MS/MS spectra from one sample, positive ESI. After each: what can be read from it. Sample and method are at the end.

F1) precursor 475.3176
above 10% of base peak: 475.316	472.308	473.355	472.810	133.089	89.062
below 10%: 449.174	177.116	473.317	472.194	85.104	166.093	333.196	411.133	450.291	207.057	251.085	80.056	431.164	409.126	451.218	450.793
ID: Tentative composition C27H43N2O5+. This spectrum alone may not be enough to confirm it. RT 7.2 min.

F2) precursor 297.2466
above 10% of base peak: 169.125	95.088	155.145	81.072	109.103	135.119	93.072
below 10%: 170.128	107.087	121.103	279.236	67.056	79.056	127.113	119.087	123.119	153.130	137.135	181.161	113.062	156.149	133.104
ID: By mass alone: 121.103 C9H13+, 109.103 C8H13+, 107.087 C8H11+. RT 7.0 min.

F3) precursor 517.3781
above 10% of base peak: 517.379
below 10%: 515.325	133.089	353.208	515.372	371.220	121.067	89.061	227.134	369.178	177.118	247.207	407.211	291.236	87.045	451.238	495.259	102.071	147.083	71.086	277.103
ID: By mass alone: 89.061 C4H9O2+, 87.045 C4H7O2+, 71.086 C5H11+. Commonly read as 89.061 (polyethylene glycol unit), though other structures fit. RT 7.1 min.

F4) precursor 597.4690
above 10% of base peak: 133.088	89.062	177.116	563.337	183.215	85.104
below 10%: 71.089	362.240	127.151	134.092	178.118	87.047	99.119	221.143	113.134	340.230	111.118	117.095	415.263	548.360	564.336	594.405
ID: By mass alone: 113.134 C8H17+, 111.118 C8H15+. RT 7.4 min.

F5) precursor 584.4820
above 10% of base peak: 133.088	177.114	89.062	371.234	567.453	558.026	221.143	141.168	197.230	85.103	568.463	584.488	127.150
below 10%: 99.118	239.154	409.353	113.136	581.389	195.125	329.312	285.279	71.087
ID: Losses from the precursor: NH3 to 567.453. By mass alone: 99.118 C7H15+, 85.103 C6H13+. RT 7.9 min.

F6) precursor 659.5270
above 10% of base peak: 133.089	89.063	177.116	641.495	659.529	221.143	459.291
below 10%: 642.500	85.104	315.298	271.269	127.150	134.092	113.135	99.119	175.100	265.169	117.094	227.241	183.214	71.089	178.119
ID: Tentative composition C39H72NaO6+. This spectrum alone may not be enough to confirm it. Much of the strong signal is not assigned to this ion. RT 7.3 min.

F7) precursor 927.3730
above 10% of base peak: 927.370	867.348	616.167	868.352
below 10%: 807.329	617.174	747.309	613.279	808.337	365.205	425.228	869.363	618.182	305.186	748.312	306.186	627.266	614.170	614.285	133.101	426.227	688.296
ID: Losses from the precursor: C2H4O2 to 867.348, C6H12O6 to 747.309. RT 5.9 min.

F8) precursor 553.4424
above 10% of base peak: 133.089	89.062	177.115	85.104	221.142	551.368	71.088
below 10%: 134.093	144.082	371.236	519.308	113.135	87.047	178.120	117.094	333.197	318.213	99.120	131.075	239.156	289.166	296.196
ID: Tentative composition C28H61N2O8+. This ion alone may not settle the call. Confidence 0.87. RT 7.3 min.

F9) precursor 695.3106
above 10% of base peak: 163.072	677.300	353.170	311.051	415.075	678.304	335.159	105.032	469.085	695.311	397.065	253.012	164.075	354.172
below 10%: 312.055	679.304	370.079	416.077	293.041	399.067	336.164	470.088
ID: Losses from the precursor: H2O to 677.300. Formula candidates: C32H47N4O13+ 0.22. RT 6.8 min.

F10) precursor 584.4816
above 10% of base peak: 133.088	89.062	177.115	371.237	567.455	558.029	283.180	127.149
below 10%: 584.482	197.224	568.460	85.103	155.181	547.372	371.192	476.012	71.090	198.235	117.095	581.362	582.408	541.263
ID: Losses from the precursor: NH3 to 567.455. By mass alone: 155.181 C11H23+, 127.149 C9H19+. RT 7.8 min.

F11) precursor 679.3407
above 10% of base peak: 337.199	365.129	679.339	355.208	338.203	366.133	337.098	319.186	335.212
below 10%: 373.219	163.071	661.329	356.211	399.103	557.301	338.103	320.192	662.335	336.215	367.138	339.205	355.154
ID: Formula candidates: C34H51N2O12+ 0.17. RT 6.7 min.

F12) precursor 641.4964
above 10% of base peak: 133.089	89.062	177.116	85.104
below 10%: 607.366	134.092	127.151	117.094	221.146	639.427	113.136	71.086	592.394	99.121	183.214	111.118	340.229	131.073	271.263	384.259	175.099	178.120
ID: By mass alone: 111.118 C8H15+, 71.086 C5H11+. RT 7.3 min.

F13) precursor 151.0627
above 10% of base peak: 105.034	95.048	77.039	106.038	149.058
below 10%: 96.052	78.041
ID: Ion C6H7N4O+, likely [M+H]+ of C6H6N4O; structure open. A better scan would help confirm this. Confidence 0.77. RT 6.0 min.

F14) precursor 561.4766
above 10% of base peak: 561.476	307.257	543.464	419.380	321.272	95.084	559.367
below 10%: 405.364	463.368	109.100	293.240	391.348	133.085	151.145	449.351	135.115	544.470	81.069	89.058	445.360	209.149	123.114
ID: Losses from the precursor: H2O to 543.464. By mass alone: 89.058 C4H9O2+. Commonly read as 89.058 (polyethylene glycol unit), though other structures fit. RT 6.8 min.

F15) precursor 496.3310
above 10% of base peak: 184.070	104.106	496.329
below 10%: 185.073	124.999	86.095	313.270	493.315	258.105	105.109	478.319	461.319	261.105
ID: By mass alone: 104.106 C5H14NO+, 86.095 C5H12N+. Commonly read as 104.106 (choline), though other structures fit. RT 6.6 min.

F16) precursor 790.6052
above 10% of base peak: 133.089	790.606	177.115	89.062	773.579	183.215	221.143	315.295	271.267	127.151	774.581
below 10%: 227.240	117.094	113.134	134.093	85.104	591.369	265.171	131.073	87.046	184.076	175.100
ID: Losses from the precursor: NH3 to 773.579. By mass alone: 113.134 C8H17+. RT 7.4 min.

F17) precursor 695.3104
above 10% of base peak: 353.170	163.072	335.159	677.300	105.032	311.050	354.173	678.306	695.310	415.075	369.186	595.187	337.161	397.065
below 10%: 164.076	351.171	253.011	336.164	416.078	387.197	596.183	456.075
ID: Losses from the precursor: H2O to 677.300. Formula candidates: C44H43N2O6+ 0.26; C32H47N4O13+ 0.15; C36H47N4O8S+ 0.09. RT 6.7 min.

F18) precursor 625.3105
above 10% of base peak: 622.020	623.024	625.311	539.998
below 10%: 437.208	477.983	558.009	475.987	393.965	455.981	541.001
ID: Tentative composition C30H50NaO12+. A better scan would help confirm this. Much of the strong signal is not assigned to this ion. RT 5.8 min.

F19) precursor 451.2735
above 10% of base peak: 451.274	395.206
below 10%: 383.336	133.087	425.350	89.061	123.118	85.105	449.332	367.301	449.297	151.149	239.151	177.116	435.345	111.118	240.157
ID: By mass alone: 151.149 C11H19+, 123.118 C9H15+, 89.061 C4H9O2+. Commonly read as 89.061 (polyethylene glycol unit), though other structures fit. RT 7.9 min.

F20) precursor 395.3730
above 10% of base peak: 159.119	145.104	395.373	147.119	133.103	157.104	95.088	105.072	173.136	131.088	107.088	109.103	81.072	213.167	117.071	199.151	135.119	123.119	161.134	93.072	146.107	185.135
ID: By mass alone: 135.119 C10H15+, 81.072 C6H9+. RT 7.9 min.

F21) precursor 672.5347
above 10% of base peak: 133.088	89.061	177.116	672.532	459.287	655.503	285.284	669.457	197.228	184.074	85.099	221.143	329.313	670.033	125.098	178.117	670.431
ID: By mass alone: 125.098 C8H13O+, 89.061 C4H9O2+. Commonly read as 89.061 (polyethylene glycol unit), though other structures fit. RT 7.8 min.

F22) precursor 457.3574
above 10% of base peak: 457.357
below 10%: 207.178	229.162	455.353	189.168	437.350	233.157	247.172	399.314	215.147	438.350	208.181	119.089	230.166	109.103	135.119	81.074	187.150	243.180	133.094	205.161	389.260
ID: Losses from the precursor: HF to 437.350. By mass alone: 109.103 C8H13+. RT 7.6 min.

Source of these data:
Species: Homo sapiens
Mass spectrometer: maXis
Preparation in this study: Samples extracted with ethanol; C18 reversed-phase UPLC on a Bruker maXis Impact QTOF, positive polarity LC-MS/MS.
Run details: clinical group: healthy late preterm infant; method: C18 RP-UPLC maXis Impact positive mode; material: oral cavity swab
